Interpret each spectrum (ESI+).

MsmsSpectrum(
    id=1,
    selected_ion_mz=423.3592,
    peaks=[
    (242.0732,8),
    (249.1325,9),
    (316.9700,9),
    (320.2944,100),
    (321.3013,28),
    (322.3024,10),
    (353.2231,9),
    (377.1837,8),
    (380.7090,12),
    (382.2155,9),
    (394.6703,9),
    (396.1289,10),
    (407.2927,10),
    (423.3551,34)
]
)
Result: Best ion formula, uncertain: C25H47N2O3+. Confidence 0.64. Eluted at 5.8 min.
Ranked candidates: CCCCCCC(O)CC=CCCCCCCCC(=O)NCCC[N+](C)(C)CC(=O)[O-] as [M+H-H2O]+ 38% | CCCCCC=CCC=CCCCCCCCC(=O)NCCC[N+](C)(C)CC(=O)[O-] as [M+H]+ 5% | not listed 57%
Peak assignments: m/z 423.3551 precursor | m/z 320.2944 C21H38NO+

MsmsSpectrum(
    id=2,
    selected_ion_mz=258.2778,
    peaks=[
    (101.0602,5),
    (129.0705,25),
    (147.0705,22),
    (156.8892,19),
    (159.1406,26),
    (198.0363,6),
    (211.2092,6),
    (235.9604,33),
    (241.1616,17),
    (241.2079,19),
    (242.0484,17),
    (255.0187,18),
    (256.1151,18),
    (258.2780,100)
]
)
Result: Best ion formula, uncertain: C16H36NO+. This scan alone may not settle the call. Some main peaks are unassigned, so the spectrum may be mixed. Eluted at 5.8 min.

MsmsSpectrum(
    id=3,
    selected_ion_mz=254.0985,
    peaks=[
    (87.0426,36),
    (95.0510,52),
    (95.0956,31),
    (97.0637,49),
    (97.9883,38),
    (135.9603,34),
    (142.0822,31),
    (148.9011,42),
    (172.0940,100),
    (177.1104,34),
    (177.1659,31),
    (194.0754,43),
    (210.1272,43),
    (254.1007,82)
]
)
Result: Best ion formula, uncertain: C10H17NNaO5+. This ion alone may not settle the call. Eluted at 5.8 min.

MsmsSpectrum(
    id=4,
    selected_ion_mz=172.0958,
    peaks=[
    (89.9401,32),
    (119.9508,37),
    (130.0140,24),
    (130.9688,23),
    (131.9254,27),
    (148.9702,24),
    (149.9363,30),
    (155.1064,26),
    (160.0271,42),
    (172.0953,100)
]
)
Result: Best ion formula, uncertain: C8H14NO3+. This scan alone may not settle the call. Some main peaks are unassigned, so the spectrum may be mixed. Eluted at 5.8 min.

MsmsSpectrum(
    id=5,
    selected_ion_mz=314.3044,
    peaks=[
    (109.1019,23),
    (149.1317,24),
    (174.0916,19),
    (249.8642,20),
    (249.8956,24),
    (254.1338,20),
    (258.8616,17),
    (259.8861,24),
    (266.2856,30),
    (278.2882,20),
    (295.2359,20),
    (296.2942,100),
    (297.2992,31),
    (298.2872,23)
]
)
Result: Likely formula C19H39NO2 ([M+H]+, ion C19H40NO2+). Some main peaks are unassigned, so the spectrum may be mixed. Eluted at 5.9 min.

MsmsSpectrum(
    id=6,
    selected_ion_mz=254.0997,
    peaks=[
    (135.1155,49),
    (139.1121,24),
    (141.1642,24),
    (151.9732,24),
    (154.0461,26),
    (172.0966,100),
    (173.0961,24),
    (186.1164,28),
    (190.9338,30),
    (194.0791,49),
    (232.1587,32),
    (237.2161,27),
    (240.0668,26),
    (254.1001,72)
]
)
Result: Neutral losses: C2H4O2 to 194.0791. Eluted at 5.9 min.

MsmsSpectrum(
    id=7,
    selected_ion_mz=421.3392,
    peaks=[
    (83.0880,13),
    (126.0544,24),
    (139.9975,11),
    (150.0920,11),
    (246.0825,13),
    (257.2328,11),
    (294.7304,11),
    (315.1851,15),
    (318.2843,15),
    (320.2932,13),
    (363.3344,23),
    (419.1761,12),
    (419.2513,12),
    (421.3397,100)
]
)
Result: Best ion formula, uncertain: C23H46N2NaO3+. This scan alone may not settle the call. Eluted at 6.0 min.

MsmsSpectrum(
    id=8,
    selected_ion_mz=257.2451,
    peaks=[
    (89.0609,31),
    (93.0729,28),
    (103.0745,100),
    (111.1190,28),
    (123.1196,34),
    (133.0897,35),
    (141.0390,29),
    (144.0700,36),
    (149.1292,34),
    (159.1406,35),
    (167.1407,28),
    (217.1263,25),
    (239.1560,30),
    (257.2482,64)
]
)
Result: Best ion formula, uncertain: C16H33O2+. This scan alone may not settle the call. Eluted at 6.0 min.

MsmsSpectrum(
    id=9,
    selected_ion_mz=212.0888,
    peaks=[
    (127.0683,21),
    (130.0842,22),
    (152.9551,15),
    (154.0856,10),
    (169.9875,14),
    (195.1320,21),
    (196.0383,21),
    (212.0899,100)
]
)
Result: Best ion formula, uncertain: C8H15NNaO4+. This ion alone may not settle the call. Eluted at 6.1 min.

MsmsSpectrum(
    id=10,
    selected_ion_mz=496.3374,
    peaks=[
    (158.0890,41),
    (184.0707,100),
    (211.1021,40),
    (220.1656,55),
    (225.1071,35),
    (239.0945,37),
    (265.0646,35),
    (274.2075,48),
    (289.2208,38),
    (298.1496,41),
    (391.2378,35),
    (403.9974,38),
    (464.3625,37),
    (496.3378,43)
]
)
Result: Composition C24H51NO7P+; not identified further. This scan alone may not settle the call. Some main peaks are unassigned, so the spectrum may be mixed. Eluted at 6.1 min.

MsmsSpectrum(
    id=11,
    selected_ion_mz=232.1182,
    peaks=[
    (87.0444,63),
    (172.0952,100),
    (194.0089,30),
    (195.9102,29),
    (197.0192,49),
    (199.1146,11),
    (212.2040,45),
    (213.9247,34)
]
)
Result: Best ion formula, uncertain: C10H18NO5+. Eluted at 6.1 min.

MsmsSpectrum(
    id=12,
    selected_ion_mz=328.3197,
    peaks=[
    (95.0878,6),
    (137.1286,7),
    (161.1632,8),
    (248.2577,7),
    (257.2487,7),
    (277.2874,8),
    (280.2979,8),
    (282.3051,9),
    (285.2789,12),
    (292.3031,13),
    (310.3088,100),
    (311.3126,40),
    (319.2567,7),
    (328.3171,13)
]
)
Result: Likely formula C20H41NO2 ([M+H]+, ion C20H42NO2+). Confidence 0.81. Eluted at 6.2 min.
Peak assignments: m/z 328.3171 precursor | m/z 310.3088 C20H40NO+ loss of H2O | m/z 285.2789 C18H37O2+ loss of C2H5N | m/z 280.2979 C19H38N+ loss of CH4O2 | m/z 257.2487 C16H33O2+ loss of C4H9N

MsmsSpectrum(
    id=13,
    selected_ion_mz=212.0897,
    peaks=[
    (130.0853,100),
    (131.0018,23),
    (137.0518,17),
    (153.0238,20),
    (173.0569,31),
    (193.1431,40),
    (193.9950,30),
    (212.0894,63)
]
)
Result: Best ion formula, uncertain: C8H15NNaO4+. This ion alone may not settle the call. Eluted at 6.2 min.

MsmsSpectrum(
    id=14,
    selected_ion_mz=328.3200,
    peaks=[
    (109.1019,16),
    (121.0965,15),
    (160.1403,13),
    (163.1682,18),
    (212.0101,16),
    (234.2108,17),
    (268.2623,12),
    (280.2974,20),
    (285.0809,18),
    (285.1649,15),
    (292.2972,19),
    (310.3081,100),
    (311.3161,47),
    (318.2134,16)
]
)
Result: Best ion formula, uncertain: C20H42NO2+. Confidence 0.88. Eluted at 6.2 min.
Peak assignments: m/z 310.3081 C20H40NO+ loss of H2O | m/z 292.2972 C20H38N+ loss of 2 H2O | m/z 280.2974 C19H38N+ loss of CH4O2 | m/z 268.2623 C17H34NO+ loss of C3H8O | m/z 109.1019 C8H13+

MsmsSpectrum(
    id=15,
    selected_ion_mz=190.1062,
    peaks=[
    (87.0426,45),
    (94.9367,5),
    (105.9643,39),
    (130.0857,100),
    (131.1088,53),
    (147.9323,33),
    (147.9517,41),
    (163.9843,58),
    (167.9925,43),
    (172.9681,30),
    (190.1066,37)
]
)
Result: Best ion formula, uncertain: C8H16NO4+. This scan alone may not settle the call. Some main peaks are unassigned, so the spectrum may be mixed. Eluted at 6.2 min.

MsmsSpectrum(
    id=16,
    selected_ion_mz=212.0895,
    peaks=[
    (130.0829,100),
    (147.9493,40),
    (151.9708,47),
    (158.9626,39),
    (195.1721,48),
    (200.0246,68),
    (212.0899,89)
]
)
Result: Best ion formula, uncertain: C8H15NNaO4+. This ion alone may not settle the call. Eluted at 6.2 min.

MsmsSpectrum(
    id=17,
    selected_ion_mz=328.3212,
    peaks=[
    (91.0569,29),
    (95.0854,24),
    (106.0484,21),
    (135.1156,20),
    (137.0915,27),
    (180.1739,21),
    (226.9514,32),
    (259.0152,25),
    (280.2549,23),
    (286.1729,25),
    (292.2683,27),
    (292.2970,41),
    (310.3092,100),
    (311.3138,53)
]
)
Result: Composition C20H42NO2+; not identified further. Some main peaks are unassigned, so the spectrum may be mixed. Eluted at 6.2 min.

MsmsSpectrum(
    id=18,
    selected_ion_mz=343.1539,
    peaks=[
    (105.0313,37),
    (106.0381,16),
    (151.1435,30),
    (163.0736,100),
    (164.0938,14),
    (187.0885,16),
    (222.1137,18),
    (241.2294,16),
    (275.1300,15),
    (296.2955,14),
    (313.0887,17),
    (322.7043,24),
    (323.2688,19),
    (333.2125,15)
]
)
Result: Best ion formula, uncertain: C20H23O5+. Some main peaks are unassigned, so the spectrum may be mixed. Eluted at 6.3 min.

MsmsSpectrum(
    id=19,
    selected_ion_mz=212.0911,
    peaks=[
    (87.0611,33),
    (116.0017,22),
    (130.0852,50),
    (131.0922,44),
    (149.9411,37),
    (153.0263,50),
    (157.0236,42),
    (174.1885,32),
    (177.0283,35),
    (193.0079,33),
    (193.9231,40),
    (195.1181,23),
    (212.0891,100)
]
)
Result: Best ion formula, uncertain: C8H15NNaO4+. This ion alone may not settle the call. Some main peaks are unassigned, so the spectrum may be mixed. Eluted at 6.3 min.

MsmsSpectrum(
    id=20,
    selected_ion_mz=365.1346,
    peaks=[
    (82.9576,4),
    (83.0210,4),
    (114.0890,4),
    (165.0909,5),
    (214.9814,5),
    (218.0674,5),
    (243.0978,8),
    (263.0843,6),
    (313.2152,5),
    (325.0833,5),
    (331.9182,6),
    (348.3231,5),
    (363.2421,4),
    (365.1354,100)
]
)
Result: Composition C20H22NaO5+; not identified further. This ion alone may not settle the call. Eluted at 6.3 min.

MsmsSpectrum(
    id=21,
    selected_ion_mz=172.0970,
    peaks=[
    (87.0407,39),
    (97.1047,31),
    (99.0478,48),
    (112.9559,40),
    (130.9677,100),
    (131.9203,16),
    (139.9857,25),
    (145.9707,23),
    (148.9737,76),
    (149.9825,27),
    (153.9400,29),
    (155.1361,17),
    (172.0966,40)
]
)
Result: Best ion formula, uncertain: C8H14NO3+. This ion alone may not settle the call. Some main peaks are unassigned, so the spectrum may be mixed. Eluted at 6.4 min.

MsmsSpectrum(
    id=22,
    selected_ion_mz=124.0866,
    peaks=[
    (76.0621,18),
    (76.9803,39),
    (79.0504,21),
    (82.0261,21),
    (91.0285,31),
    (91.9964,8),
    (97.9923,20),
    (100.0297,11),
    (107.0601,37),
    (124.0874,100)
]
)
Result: Best ion formula, uncertain: C6H10N3+. Eluted at 6.5 min.

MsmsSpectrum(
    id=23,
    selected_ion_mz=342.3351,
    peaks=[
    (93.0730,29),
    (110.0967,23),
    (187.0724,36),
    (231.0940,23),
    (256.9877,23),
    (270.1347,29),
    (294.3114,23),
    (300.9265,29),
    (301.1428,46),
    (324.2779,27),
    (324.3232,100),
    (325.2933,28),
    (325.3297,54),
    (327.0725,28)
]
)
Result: Best ion formula, uncertain: C21H44NO2+. This scan alone may not settle the call. Some main peaks are unassigned, so the spectrum may be mixed. Eluted at 6.5 min.

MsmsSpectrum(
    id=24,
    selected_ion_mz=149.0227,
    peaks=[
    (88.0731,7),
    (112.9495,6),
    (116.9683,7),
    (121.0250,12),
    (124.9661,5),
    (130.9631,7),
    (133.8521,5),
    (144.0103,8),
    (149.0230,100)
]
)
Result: Best ion formula, uncertain: C8H5O3+. This scan alone may not settle the call. Eluted at 6.5 min.

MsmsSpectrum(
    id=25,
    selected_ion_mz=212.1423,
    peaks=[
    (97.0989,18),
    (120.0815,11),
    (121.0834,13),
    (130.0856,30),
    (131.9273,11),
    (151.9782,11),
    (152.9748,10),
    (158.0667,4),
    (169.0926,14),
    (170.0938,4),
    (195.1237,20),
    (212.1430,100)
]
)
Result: Best ion formula, uncertain: C15H18N+. This scan alone may not settle the call. Eluted at 6.6 min.

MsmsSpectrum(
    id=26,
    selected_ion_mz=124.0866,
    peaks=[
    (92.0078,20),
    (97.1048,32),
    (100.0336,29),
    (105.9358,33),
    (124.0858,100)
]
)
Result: Best ion formula, uncertain: C6H10N3+. This scan alone may not settle the call. Eluted at 6.6 min.

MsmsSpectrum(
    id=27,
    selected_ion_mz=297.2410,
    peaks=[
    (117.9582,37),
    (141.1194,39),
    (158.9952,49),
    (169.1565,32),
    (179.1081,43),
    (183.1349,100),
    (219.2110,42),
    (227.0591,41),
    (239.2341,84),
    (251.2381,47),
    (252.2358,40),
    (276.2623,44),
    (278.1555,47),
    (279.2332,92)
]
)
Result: Composition C18H33O3+; not identified further. This scan alone may not settle the call. Some main peaks are unassigned, so the spectrum may be mixed. Eluted at 6.6 min.

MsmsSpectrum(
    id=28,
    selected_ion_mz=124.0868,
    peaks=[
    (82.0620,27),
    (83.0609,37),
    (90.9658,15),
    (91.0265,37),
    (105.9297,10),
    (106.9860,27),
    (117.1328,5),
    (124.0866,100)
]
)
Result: Best ion formula, uncertain: C6H10N3+. Eluted at 6.6 min.

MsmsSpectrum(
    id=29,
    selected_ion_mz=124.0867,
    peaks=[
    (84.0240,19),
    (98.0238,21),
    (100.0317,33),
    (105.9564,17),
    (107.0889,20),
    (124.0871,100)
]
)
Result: Best ion formula, uncertain: C6H10N3+. This scan alone may not settle the call. Eluted at 6.7 min.

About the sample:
Organism: Homo sapiens
Instrument: maXis
This injection: material: skin swab, Foot; treatment: personal products before study; method: C18 positive ESI, maXis Q-TOF; clinical group: healthy; time: week 0
Project: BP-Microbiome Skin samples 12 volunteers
